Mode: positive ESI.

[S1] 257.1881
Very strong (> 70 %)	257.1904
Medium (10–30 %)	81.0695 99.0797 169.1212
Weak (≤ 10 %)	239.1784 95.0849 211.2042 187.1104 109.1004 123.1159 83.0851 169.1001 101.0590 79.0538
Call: Losses from the precursor: H2O to 239.1784. By mass alone: 169.1001 C13H13+, 123.1159 C9H15+, 109.1004 C8H13+, 99.0797 C6H11O+, 95.0849 C7H11+, 83.0851 C6H11+, 81.0695 C6H9+, 79.0538 C6H7+. Retention time: 614 s.

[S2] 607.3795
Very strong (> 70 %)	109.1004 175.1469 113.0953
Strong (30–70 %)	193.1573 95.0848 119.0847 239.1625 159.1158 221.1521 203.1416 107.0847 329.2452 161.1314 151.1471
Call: C34H55O9+; most likely C34H54O9 as [M+H]+. No structure assigned. Estimated probability 0.78. Retention time: 622 s.
Peak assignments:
- 95.0848 C7H11+
- 107.0847 C8H11+
- 109.1004 C8H13+
- 113.0953 C7H13O+
- 119.0847 C9H11+
- 151.1471 C11H19+
- 159.1158 C12H15+
- 161.1314 C12H17+
- 175.1469 C13H19+
- 193.1573 C13H21O+
- 203.1416 C14H19O+
- 221.1521 C14H21O2+
- 239.1625 C14H23O3+
- 329.2452 C22H33O2+

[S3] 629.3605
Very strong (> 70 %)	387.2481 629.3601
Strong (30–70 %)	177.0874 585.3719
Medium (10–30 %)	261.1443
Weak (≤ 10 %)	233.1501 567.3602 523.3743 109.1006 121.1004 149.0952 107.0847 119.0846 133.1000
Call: C34H54NaO9+; most likely C34H54O9 as [M+Na]+. No structure assigned. Estimated probability 0.86. Retention time: 623 s.
Peak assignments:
- 177.0874 C9H14NaO2+
- 233.1501 C13H22NaO2+
- 261.1443 C14H22NaO3+
- 387.2481 C22H36NaO4+
- 567.3602 C33H52NaO6+
- 585.3719 C33H54NaO7+
- 629.3601 precursor

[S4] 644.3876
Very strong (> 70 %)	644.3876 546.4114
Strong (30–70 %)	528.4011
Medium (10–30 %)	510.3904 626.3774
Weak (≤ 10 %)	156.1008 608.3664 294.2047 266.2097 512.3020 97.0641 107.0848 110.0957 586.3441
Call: Losses from the precursor: H2O to 626.3774, H3PO4 to 546.4114. By mass alone: 156.1008 C8H14NO2+, 110.0957 C7H12N+, 107.0848 C8H11+, 97.0641 C6H9O+. Ranked ion formulas (unconfirmed): C34H59ClNO8+ 0.10; C35H59KNO7+ 0.09. Retention time: 624 s.

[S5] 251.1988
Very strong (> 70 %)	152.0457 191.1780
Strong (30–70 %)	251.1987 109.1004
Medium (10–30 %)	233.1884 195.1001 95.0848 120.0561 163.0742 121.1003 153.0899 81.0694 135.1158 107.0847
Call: C16H27O2+; most likely C16H26O2 as [M+H]+. No structure assigned. Estimated probability 0.77. Retention time: 625 s.
Structure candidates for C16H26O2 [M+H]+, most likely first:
- Sclareolide, CC1(C)CCCC2(C)C1CCC1(C)OC(=O)CC12, p=0.24
- CC1CCC2C(C)(C)CCCC23CC(=O)OC13C, p=0.07
- CC1CCC2=C(CCCC2(C)C)C1(C)CC(=O)O, p=0.04
- CC1(C)CCCC2(C)C3CCC(=O)OC3CCC12, p=0.03
- not listed, p=0.62
Peak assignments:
- 81.0694 C6H9+
- 95.0848 C7H11+
- 107.0847 C8H11+
- 109.1004 C8H13+
- 120.0561 C8H8O+•
- 121.1003 C9H13+
- 135.1158 C10H15+
- 153.0899 C9H13O2+
- 191.1780 C14H23+
- 233.1884 C16H25O+
- 251.1987 precursor

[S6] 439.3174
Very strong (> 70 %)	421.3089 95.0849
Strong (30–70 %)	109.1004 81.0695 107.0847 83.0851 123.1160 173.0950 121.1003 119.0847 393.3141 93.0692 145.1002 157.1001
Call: The ion is C29H43O3+. Estimated probability 0.99. Retention time: 626 s.
Peak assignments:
- 81.0695 C6H9+
- 83.0851 C6H11+
- 93.0692 C7H9+
- 95.0849 C7H11+
- 107.0847 C8H11+
- 109.1004 C8H13+
- 119.0847 C9H11+
- 121.1003 C9H13+
- 123.1160 C9H15+
- 145.1002 C11H13+
- 157.1001 C12H13+
- 173.0950 C12H13O+

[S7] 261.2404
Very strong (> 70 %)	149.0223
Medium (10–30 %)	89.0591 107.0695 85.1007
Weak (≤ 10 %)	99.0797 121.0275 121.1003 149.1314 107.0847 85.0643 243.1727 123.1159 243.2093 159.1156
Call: Ion formula probably C15H33O3+. This spectrum alone may not be enough to confirm it. Some main peaks are unassigned, so the spectrum may be mixed. Retention time: 631 s.

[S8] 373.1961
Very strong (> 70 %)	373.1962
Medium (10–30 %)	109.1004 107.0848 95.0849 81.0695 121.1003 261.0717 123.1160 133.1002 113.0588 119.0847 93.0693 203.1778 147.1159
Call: C20H30NaO5+; most likely C20H30O5 as [M+Na]+. No structure assigned. Estimated probability 0.80. Retention time: 635 s.
Peak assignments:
- 81.0695 C6H9+
- 93.0693 C7H9+
- 95.0849 C7H11+
- 107.0848 C8H11+
- 109.1004 C8H13+
- 113.0588 C6H9O2+
- 119.0847 C9H11+
- 121.1003 C9H13+
- 123.1160 C9H15+
- 133.1002 C10H13+
- 147.1159 C11H15+
- 203.1778 C15H23+
- 261.0717 C12H14NaO5+
- 373.1962 precursor

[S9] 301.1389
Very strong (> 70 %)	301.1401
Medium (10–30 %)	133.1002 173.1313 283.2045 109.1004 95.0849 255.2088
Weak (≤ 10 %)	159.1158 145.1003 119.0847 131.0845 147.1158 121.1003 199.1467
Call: C16H22NaO4+; most likely C16H22O4 as [M+Na]+. No structure assigned. Estimated probability 0.78. Retention time: 636 s.
Peak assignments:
- 95.0849 C7H11+
- 109.1004 C8H13+
- 119.0847 C9H11+
- 121.1003 C9H13+
- 131.0845 C10H11+
- 133.1002 C10H13+
- 145.1003 C11H13+
- 147.1158 C11H15+
- 159.1158 C12H15+
- 173.1313 C13H17+
- 199.1467 C15H19+
- 301.1401 precursor

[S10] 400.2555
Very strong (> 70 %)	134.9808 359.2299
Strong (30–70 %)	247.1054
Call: Ion formula probably C19H40NNaO4P+. This ion alone may not settle the call. Estimated probability 0.85. Retention time: 638 s.
Peak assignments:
- 134.9808 CH5NaO4P+
- 247.1054 C9H21NaO4P+
- 359.2299 C17H37NaO4P+

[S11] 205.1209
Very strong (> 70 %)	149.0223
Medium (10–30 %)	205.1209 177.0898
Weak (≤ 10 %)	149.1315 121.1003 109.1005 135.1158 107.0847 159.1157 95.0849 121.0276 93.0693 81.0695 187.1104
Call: The ion is C13H17O2+. Some main peaks are unassigned, so the spectrum may be mixed. Retention time: 642 s.

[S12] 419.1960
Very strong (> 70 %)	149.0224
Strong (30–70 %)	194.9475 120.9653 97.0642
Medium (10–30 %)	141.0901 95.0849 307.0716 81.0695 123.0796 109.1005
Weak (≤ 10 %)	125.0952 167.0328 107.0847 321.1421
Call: By mass alone: 141.0901 C8H13O2+, 125.0952 C8H13O+, 123.0796 C8H11O+, 109.1005 C8H13+, 107.0847 C8H11+, 97.0642 C6H9O+, 95.0849 C7H11+, 81.0695 C6H9+. Retention time: 648 s.

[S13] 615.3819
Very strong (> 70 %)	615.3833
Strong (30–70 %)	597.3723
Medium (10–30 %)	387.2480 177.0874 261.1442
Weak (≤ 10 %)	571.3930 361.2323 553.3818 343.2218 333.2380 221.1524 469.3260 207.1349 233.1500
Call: C34H56NaO8+; most likely C34H56O8 as [M+Na]+. No structure assigned. Estimated probability 0.70. Retention time: 653 s.
Peak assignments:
- 177.0874 C9H14NaO2+
- 207.1349 C11H20NaO2+
- 221.1524 C14H21O2+
- 233.1500 C13H22NaO2+
- 261.1442 C14H22NaO3+
- 333.2380 C19H34NaO3+
- 343.2218 C20H32NaO3+
- 361.2323 C20H34NaO4+
- 387.2480 C22H36NaO4+
- 469.3260 C28H46NaO4+
- 553.3818 C33H54NaO5+
- 571.3930 C33H56NaO6+
- 597.3723 C34H54NaO7+
- 615.3833 precursor

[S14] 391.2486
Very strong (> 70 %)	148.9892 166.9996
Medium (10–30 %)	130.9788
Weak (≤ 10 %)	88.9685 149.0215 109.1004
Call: C20H39O5S+; most likely C20H38O5S as [M+H]+. No structure assigned. Estimated probability 0.88. Retention time: 654 s.
Structure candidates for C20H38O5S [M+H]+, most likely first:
- CCCCC(CC)COC(=O)CS(=O)CC(=O)OCC(CC)CCCC (in silico), p=0.13
- bis(2-ethylhexyl) 2-hydroxysulfanylbutanedioate, CCCCC(CC)COC(=O)CC(SO)C(=O)OCC(CC)CCCC, p=0.04
- not listed, p=0.83
Peak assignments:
- 88.9685 C2HO2S+
- 130.9788 C4H3O3S+
- 148.9892 C4H5O4S+
- 166.9996 C4H7O5S+

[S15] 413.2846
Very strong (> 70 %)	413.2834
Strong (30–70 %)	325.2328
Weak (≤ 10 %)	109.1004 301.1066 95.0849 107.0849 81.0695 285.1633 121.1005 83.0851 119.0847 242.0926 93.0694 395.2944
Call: By mass alone: 109.1004 C8H13+. Ranked ion formulas (unconfirmed): C21H42NaO6+ 0.10. Retention time: 657 s.

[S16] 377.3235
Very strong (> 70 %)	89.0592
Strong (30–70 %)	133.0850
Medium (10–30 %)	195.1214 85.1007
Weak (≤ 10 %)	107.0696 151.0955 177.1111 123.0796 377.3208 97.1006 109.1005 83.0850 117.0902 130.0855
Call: Tentatively 2-[2-[2-(2-tridecoxyethoxy)ethoxy]ethoxy]ethanol, CCCCCCCCCCCCCOCCOCCOCCOCCO or a related isomer (C21H44O5, [M+H]+). Estimated probability 0.62. Retention time: 658 s.
Structure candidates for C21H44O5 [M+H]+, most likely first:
- 2-[2-[2-(2-tridecoxyethoxy)ethoxy]ethoxy]ethanol, CCCCCCCCCCCCCOCCOCCOCCOCCO, p=0.62
- not listed, p=0.38
Peak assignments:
- 85.1007 C6H13+
- 107.0696 C4H11O3+
- 123.0796 C8H11O+
- 151.0955 C6H15O4+
- 195.1214 C8H19O5+
- 377.3208 precursor

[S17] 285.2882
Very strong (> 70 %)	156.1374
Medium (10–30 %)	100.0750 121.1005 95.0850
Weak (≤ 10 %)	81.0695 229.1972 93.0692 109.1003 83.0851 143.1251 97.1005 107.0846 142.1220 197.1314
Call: Likely 1,1,3,3-Tetrabutylurea, CCCCN(CCCC)C(=O)N(CCCC)CCCC or a close isomer (C17H36N2O, [M+H]+). Estimated probability 0.79. Retention time: 668 s.
Structure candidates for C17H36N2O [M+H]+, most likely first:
- 1,1,3,3-Tetrabutylurea, CCCCN(CCCC)C(=O)N(CCCC)CCCC, p=0.27
- not listed, p=0.73
Peak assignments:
- 81.0695 C6H9+
- 83.0851 C6H11+
- 93.0692 C7H9+
- 95.0850 C7H11+
- 97.1005 C7H13+
- 100.0750 C5H10NO+
- 107.0846 C8H11+
- 109.1003 C8H13+
- 121.1005 C9H13+
- 142.1220 C8H16NO+
- 156.1374 C9H18NO+

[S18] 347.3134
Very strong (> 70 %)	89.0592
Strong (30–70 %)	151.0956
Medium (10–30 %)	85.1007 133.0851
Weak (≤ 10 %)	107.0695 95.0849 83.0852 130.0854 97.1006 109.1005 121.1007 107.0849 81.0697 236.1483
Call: Likely 2-[2-(2-tetradecoxyethoxy)ethoxy]ethanol, CCCCCCCCCCCCCCOCCOCCOCCO or a close isomer (C20H42O4, [M+H]+). Class: Organooxygen compounds. Estimated probability 0.71. Retention time: 672 s.
Structure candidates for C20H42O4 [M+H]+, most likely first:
- 2-[2-(2-tetradecoxyethoxy)ethoxy]ethanol, CCCCCCCCCCCCCCOCCOCCOCCO, p=0.71
- not listed, p=0.29
Peak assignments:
- 85.1007 C6H13+
- 95.0849 C7H11+
- 107.0695 C4H11O3+
- 151.0956 C6H15O4+

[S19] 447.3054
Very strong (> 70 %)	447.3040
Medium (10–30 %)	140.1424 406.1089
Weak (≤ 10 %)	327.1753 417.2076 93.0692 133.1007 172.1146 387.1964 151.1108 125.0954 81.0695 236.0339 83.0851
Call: By mass alone: 151.1108 C10H15O+, 140.1424 C9H18N+, 133.1007 C10H13+, 125.0954 C8H13O+, 93.0692 C7H9+, 83.0851 C6H11+, 81.0695 C6H9+. Retention time: 673 s.

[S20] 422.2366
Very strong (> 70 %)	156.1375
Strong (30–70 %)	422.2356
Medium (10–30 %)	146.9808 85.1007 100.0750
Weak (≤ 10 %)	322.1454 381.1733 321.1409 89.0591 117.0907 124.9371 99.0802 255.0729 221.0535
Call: By mass alone: 156.1375 C9H18NO+, 100.0750 C5H10NO+, 89.0591 C4H9O2+, 85.1007 C6H13+. Retention time: 677 s.

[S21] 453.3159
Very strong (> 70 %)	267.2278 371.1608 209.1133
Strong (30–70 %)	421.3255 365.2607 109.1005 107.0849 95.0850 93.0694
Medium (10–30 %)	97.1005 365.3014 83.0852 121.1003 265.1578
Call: By mass alone: 121.1003 C9H13+, 109.1005 C8H13+, 107.0849 C8H11+, 97.1005 C7H13+, 95.0850 C7H11+, 93.0694 C7H9+, 83.0852 C6H11+. Retention time: 682 s.

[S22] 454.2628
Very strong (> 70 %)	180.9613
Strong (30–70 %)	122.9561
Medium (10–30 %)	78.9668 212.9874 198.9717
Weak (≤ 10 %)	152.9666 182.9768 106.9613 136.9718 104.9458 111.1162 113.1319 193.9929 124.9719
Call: Ranked ion formulas (unconfirmed): C21H44NO5S2+ 0.17. Retention time: 684 s.

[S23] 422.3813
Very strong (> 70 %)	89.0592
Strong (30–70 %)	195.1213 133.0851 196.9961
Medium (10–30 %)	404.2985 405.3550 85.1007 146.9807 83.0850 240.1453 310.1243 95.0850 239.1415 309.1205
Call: Ion formula probably C23H52NO5+. Estimated probability 0.58. Retention time: 684 s.
Structure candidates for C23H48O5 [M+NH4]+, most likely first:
- 2-[2-[2-(2-pentadecoxyethoxy)ethoxy]ethoxy]ethanol, CCCCCCCCCCCCCCCOCCOCCOCCOCCO, p=0.38
- not listed, p=0.62
Peak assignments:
- 83.0850 C6H11+
- 85.1007 C6H13+
- 95.0850 C7H11+
- 195.1213 C8H19O5+
- 405.3550 C23H49O5+

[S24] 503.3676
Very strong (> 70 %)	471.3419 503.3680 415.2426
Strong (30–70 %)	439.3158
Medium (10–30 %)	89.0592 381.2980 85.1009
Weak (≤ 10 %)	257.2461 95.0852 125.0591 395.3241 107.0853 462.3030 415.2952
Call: Losses from the precursor: CH4O to 471.3419. By mass alone: 89.0592 C4H9O2+, 85.1009 C6H13+. Possible markers: 89.0592 (polyethylene glycol unit). Retention time: 689 s.

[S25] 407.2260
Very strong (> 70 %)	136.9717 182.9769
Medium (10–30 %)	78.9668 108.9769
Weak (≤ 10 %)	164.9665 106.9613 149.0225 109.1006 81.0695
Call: C20H39O4S2+; most likely C20H38O4S2 as [M+H]+. No structure assigned. Estimated probability 0.88. Retention time: 690 s.
Structure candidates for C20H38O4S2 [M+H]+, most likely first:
- CCCCC(CC)COC(=O)CSSCC(=O)OCC(CC)CCCC, p=0.40
- CC(C)CCCCCOC(=O)CSSCC(=O)OCCCCCC(C)C, p=0.06
- octyl 2-[(2-octoxy-2-oxoethyl)disulfanyl]acetate, CCCCCCCCOC(=O)CSSCC(=O)OCCCCCCCC, p=0.04
- not listed, p=0.50
Peak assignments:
- 78.9668 CH3S2+
- 106.9613 C2H3OS2+
- 108.9769 C2H5OS2+
- 136.9717 C3H5O2S2+
- 164.9665 C4H5O3S2+
- 182.9769 C4H7O4S2+

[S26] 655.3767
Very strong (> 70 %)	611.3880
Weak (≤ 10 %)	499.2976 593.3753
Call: Ion formula probably C36H56NaO9+. Estimated probability 0.79. Retention time: 691 s.
Peak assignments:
- 593.3753 C35H54NaO6+
- 611.3880 C35H56NaO7+

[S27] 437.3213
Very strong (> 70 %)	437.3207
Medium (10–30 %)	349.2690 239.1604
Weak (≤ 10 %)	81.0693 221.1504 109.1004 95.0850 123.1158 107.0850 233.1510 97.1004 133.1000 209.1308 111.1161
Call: By mass alone: 133.1000 C10H13+, 123.1158 C9H15+, 111.1161 C8H15+, 109.1004 C8H13+, 107.0850 C8H11+, 97.1004 C7H13+, 95.0850 C7H11+, 81.0693 C6H9+. Retention time: 692 s.

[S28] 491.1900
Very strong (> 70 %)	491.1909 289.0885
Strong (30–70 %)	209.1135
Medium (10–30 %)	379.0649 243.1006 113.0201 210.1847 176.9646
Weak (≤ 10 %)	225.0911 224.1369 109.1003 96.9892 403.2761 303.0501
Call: By mass alone: 109.1003 C8H13+. Retention time: 695 s.

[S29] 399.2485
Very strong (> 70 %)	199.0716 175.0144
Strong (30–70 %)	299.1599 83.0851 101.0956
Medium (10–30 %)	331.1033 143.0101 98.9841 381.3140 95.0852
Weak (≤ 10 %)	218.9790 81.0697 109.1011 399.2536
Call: Likely Tri(butoxyethyl)phosphate, CCCCOCCOP(=O)(OCCOCCCC)OCCOCCCC (C18H39O7P, [M+H]+). Estimated probability 0.87. Retention time: 696 s.
Structure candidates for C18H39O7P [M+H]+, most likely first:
- Tri(butoxyethyl)phosphate, CCCCOCCOP(=O)(OCCOCCCC)OCCOCCCC, p=0.87
- not listed, p=0.13
Peak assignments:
- 81.0697 C6H9+
- 83.0851 C6H11+
- 95.0852 C7H11+
- 98.9841 H4O4P+
- 101.0956 C6H13O+ from *CCOCCCC
- 109.1011 C8H13+
- 143.0101 C2H8O5P+
- 175.0144 C6H8O4P+
- 199.0716 C6H16O5P+
- 299.1599 C12H28O6P+ from *OP(=O)(OCCOCCCC)OCCOCCCC

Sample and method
Source given for the study: environmental samples
Acquired on: Q Exactive
Bloom: 1
Setting: BEAST 2018 mesocosm experiment
Material: sea spray aerosol
Data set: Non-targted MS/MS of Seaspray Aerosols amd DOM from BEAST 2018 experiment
Tags: DOM, Seaspray, Aerosol
